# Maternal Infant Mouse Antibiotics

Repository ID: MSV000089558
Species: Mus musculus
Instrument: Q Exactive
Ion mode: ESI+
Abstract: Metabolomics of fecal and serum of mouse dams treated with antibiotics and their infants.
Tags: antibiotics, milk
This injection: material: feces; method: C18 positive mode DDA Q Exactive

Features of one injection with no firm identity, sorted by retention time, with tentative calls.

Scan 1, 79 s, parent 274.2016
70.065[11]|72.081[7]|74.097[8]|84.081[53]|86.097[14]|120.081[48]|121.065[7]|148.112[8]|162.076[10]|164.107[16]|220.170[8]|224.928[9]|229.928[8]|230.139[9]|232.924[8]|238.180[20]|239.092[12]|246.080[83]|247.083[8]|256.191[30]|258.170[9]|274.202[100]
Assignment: Ion C14H28NO4+, likely [M+H]+ of C14H27NO4; structure open. A better scan would help confirm this.
Annotated peaks: 70.065: C4H8N+ | 72.081: C4H10N+ | 74.097: C4H12N+ | 84.081: C5H10N+ | 86.097: C5H12N+ | 120.081: C8H10N+ | 121.065: C8H9O+ | 148.112: C10H14N+ | 162.076: C6H12NO4+ | 220.170: C14H22NO+ loss of 3 H2O | 230.139: C11H20NO4+ loss of C3H8 | 238.180: C14H24NO2+ loss of 2 H2O | 256.191: C14H26NO3+ loss of H2O | 258.170: C13H24NO4+ loss of CH4 | 274.202: precursor
Structure candidates for C14H27NO4 [M+H]+, most likely first: 10% CC1NC(CCCCCC(O)CC(=O)O)CCC1O (in silico) | 90% not listed

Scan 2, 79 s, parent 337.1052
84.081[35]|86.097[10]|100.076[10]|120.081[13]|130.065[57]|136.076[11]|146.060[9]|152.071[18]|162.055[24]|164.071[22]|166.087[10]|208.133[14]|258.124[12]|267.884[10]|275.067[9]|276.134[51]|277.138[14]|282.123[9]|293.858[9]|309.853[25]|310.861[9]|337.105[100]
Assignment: Low-mass fragments fit 166.087 C9H12NO2+, 152.071 C8H10NO2+, 136.076 C8H10NO+, 130.065 C9H8N+, 120.081 C8H10N+, 100.076 C5H10NO+, 86.097 C5H12N+, 84.081 C5H10N+. Possible markers: 136.076 (tyrosine immonium), 130.065 (indole methylene), 120.081 (phenylalanine immonium). No formula scored well. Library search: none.

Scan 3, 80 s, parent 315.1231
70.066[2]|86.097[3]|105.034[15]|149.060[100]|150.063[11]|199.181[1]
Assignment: [M+H]+ of C18H18O5, probably Diethylene glycol dibenzoate, O=C(OCCOCCOC(=O)c1ccccc1)c1ccccc1.
Annotated peaks: 105.034: C7H5O+ benzoyl | 149.060: C9H9O2+ (piece *CCOC(=O)c1ccccc1)
Structure candidates for C18H18O5 [M+H]+, most likely first: 84% Diethylene glycol dibenzoate, O=C(OCCOCCOC(=O)c1ccccc1)c1ccccc1 | 16% not listed

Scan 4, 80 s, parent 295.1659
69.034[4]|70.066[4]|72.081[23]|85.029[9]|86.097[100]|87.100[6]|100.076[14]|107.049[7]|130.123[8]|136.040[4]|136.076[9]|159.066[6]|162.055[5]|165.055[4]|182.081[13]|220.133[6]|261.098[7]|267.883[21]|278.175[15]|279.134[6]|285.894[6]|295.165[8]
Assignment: [M+H]+ of C15H22N2O4; probably H-Leu-Tyr-OH, CC(C)CC(N)C(=O)NC(Cc1ccc(O)cc1)C(=O)O or a near isomer. Class: Carboxylic acids and derivatives.
Annotated peaks: 70.066: C4H8N+ | 72.081: C4H10N+ | 85.029: C4H5O2+ | 86.097: C5H12N+ | 100.076: C5H10NO+ | 107.049: C7H7O+ | 130.123: C7H16NO+ | 136.040: C7H6NO2+ | 136.076: C8H10NO+ | 159.066: C7H11O4+ | 162.055: C9H8NO2+ | 182.081: C9H12NO3+ | 220.133: C13H18NO2+ loss of C2H5NO2 | 279.134: C14H19N2O4+ loss of CH4 | 295.165: precursor
Structure candidates for C15H22N2O4 [M+H]+, most likely first: 18% H-Leu-Tyr-OH, CC(C)CC(N)C(=O)NC(Cc1ccc(O)cc1)C(=O)O | 8% Ile-Tyr, CCC(C)C(N)C(=O)NC(Cc1ccc(O)cc1)C(=O)O | 74% not listed

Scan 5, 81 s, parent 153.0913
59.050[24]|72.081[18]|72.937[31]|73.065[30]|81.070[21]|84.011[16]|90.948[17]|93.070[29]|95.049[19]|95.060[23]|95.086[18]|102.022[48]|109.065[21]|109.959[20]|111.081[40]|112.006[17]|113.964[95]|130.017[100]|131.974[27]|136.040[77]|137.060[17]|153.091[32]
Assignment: Ion C9H13O2+, likely [M+H]+ of C9H12O2; structure open. Much of the strong signal is not assigned to this ion.

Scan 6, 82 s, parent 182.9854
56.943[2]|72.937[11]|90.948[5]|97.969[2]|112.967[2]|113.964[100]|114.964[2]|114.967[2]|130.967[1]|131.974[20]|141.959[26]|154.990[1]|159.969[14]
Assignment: Likely inorganic or metal-containing ion.

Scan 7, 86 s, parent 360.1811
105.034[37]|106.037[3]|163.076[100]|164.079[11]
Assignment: [M+NH4]+ of C20H22O5; best candidate, uncertain: Di(propylene glycol) dibenzoate, CC(COCC(C)OC(=O)c1ccccc1)OC(=O)c1ccccc1. Class: Benzene and substituted derivatives.
Annotated peaks: 105.034: C7H5O+ | 163.076: C10H11O2+
Structure candidates for C20H22O5 [M+NH4]+, most likely first: 63% Di(propylene glycol) dibenzoate, CC(COCC(C)OC(=O)c1ccccc1)OC(=O)c1ccccc1 | 14% 2-(2-benzoyloxypropoxy)propyl benzoate, CC(COC(=O)c1ccccc1)OCC(C)OC(=O)c1ccccc1 | 6% 2-(1-benzoyloxypropan-2-yloxy)propyl benzoate, CC(COC(=O)c1ccccc1)OC(C)COC(=O)c1ccccc1 | 4% 3-(3-benzoyloxypropoxy)propyl benzoate, O=C(OCCCOCCCOC(=O)c1ccccc1)c1ccccc1 | 13% not listed

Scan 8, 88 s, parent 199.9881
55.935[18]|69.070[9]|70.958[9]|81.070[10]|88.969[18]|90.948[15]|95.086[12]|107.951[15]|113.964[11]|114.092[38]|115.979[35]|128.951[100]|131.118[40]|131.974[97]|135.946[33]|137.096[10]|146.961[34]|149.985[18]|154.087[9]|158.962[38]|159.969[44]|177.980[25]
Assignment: Likely inorganic or metal-containing ion.
